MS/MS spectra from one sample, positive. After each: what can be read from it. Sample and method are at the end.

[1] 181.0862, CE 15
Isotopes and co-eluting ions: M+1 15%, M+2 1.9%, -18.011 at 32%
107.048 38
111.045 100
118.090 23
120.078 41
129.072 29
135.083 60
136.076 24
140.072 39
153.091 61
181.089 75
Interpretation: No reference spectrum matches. No confident formula. Neutral losses: CO to 153.091. Low-mass fragments fit 111.045 C6H7O2+. Elutes at 214 s.

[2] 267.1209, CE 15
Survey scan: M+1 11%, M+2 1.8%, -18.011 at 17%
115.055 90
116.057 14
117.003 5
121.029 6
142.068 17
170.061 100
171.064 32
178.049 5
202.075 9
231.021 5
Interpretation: Composition C14H19O5+; not identified further. This scan alone may not settle the call. Much of the strong signal is not assigned to this ion. Elutes at 222 s.

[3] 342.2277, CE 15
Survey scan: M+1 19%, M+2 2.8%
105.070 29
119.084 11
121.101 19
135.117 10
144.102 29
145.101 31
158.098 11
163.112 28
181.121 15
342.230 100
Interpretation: Composition C18H32NO5+; not identified further. This scan alone may not settle the call. Elutes at 225 s.

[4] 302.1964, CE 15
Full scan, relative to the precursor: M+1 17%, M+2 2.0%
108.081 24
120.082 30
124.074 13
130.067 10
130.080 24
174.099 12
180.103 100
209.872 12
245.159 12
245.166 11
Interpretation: Best ion formula, uncertain: C15H28NO5+. This spectrum alone may not be enough to confirm it. Much of the strong signal is not assigned to this ion. Elutes at 232 s.

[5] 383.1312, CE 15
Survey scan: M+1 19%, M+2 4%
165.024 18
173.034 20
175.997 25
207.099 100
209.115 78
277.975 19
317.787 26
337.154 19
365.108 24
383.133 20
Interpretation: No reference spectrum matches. No confident formula. Neutral losses: C6H8O6 to 207.099. Elutes at 233 s.

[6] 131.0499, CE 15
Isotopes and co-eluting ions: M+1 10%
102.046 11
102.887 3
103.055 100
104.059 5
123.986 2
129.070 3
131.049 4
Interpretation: Composition C9H7O+; not identified further. This scan alone may not settle the call. Confidence 0.95. Elutes at 236 s.

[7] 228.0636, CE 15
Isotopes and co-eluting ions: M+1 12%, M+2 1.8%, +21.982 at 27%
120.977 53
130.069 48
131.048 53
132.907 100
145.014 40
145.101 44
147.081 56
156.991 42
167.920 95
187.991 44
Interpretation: Best ion formula, uncertain: C8H11N4O2S+. The selected precursor is its M+1 isotope peak. Elutes at 239 s.

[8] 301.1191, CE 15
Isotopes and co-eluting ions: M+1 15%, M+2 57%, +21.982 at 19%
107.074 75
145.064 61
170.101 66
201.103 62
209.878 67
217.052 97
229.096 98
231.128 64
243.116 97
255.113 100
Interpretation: Best ion formula, uncertain: C16H17N2O4+. This scan alone may not settle the call. Elutes at 252 s.

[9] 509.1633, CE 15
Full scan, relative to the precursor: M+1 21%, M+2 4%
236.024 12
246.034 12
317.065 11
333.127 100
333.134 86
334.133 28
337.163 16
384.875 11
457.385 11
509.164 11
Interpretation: Best ion formula, uncertain: C22H30NaO12+. This scan alone may not settle the call. Much of the strong signal is not assigned to this ion. Elutes at 258 s.

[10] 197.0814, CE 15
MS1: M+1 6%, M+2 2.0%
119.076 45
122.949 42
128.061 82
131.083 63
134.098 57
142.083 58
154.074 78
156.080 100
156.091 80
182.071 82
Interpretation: Best ion formula, uncertain: C10H13O4+. This scan alone may not settle the call. Much of the strong signal is not assigned to this ion. Elutes at 260 s.

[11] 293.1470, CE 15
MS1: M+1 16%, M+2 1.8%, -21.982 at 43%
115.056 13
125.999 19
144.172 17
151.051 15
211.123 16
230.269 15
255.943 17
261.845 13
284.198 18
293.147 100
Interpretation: Composition C13H22N2NaO4+; not identified further. This scan alone may not settle the call. Much of the strong signal is not assigned to this ion. Elutes at 261 s.

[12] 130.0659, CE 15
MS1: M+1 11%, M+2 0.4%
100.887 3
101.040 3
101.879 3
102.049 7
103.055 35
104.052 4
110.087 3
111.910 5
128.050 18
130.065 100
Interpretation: Composition C9H8N+; not identified further. This scan alone may not settle the call. Confidence 0.98. Elutes at 265 s.

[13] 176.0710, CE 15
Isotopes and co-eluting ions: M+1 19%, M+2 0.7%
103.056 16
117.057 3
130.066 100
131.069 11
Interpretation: [M+H]+ of C10H9NO2; best candidate, uncertain: Indole-3-acetic acid, O=C(O)Cc1c[nH]c2ccccc12. Confidence 0.56. Elutes at 267 s.
Chance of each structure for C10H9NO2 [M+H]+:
Indole-3-acetic acid, O=C(O)Cc1c[nH]c2ccccc12: 0.56
not listed: 0.44

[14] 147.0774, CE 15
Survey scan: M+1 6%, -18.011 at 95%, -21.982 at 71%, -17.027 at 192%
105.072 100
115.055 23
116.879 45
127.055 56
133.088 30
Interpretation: Best ion formula, uncertain: C5H11N2O3+. Possibly formed in the source. Much of the strong signal is not assigned to this ion. Elutes at 270 s.

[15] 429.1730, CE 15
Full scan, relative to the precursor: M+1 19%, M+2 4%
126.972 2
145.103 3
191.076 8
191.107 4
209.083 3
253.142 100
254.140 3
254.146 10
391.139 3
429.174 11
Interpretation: Composition C18H30NaO10+; not identified further. This scan alone may not settle the call. Confidence 0.96. Elutes at 274 s.

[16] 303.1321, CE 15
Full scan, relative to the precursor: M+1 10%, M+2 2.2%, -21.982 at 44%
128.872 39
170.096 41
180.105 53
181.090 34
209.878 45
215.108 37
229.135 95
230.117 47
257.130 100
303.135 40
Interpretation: Likely formula C14H20N2O4 ([M+Na]+, ion C14H20N2NaO4+). Another ion of the same compound would help confirm this. Confidence 0.75. Elutes at 282 s.

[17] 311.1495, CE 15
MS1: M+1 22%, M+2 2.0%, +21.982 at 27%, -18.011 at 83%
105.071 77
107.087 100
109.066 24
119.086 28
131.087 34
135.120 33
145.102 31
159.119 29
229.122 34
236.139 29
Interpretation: Likely formula C16H22O6 ([M+H]+, ion C16H23O6+). Confidence 0.85. Elutes at 287 s.

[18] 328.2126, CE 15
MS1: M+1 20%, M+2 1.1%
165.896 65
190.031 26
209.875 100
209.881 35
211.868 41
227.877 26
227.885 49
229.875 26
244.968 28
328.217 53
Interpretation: Best ion formula, uncertain: C17H30NO5+. This spectrum alone may not be enough to confirm it. Much of the strong signal is not assigned to this ion. Elutes at 293 s.

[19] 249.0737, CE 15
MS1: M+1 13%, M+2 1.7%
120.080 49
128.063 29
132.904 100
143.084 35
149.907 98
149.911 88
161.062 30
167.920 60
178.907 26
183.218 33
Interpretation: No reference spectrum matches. No confident formula. Elutes at 297 s.

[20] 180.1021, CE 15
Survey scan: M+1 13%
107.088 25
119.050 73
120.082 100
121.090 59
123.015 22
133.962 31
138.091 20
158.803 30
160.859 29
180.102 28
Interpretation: Composition C10H14NO2+; not identified further. Much of the strong signal is not assigned to this ion. Elutes at 301 s.

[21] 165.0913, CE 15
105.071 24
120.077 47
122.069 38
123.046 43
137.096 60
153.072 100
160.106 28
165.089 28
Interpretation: Composition C10H13O2+; not identified further. This scan alone may not settle the call. Much of the strong signal is not assigned to this ion. Elutes at 302 s.

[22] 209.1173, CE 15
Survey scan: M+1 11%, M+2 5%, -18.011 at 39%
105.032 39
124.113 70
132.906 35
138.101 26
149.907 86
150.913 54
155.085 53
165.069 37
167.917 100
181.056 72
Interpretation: Best ion formula, uncertain: C12H17O3+. This scan alone may not settle the call. Much of the strong signal is not assigned to this ion. Elutes at 311 s.

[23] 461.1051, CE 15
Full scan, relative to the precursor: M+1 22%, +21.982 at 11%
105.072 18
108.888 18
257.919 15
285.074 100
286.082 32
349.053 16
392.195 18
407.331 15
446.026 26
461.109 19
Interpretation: Best ion formula, uncertain: C22H21O11+. This scan alone may not settle the call. Much of the strong signal is not assigned to this ion. Elutes at 317 s.

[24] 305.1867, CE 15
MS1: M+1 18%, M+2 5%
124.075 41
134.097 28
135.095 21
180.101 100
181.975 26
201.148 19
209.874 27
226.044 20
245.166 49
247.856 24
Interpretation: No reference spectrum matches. Formula candidates: C17H25N2O3+, score 0.58. The first would be C17H24N2O3 as [M+H]+. Neutral losses: C2H4O2 to 245.166. Low-mass fragments fit 134.097 C9H12N+. Elutes at 318 s.

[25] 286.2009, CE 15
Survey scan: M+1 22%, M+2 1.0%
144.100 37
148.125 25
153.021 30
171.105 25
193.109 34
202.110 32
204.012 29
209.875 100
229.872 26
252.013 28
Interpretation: Best ion formula, uncertain: C15H28NO4+. This scan alone may not settle the call. Much of the strong signal is not assigned to this ion. Elutes at 321 s.

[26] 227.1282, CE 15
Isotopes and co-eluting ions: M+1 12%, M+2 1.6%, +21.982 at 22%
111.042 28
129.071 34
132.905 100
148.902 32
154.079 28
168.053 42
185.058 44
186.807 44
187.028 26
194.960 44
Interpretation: Best ion formula, uncertain: C12H19O4+. Possibly formed in the source. Much of the strong signal is not assigned to this ion. Elutes at 325 s.

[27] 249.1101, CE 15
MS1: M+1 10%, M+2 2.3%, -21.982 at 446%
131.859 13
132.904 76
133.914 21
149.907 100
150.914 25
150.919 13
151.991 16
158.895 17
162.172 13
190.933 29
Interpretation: Best ion formula, uncertain: C14H17O4+. This spectrum alone may not be enough to confirm it. Much of the strong signal is not assigned to this ion. Elutes at 326 s.

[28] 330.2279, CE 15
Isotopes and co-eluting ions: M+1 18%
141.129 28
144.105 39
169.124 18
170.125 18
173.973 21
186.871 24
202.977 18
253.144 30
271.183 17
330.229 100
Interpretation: Best ion formula, uncertain: C17H32NO5+. This scan alone may not settle the call. Much of the strong signal is not assigned to this ion. Elutes at 335 s.

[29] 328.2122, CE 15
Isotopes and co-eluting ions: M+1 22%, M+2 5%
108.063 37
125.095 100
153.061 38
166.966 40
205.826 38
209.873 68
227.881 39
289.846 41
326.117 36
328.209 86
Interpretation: Best ion formula, uncertain: C17H30NO5+. Another ion of the same compound would help confirm this. Much of the strong signal is not assigned to this ion. Elutes at 345 s.

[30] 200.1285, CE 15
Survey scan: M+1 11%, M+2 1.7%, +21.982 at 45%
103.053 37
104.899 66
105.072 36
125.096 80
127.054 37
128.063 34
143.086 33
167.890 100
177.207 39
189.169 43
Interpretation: Best ion formula, uncertain: C10H18NO3+. Much of the strong signal is not assigned to this ion. Elutes at 353 s.

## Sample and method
Instrument: Waters SYNAPT G2-S
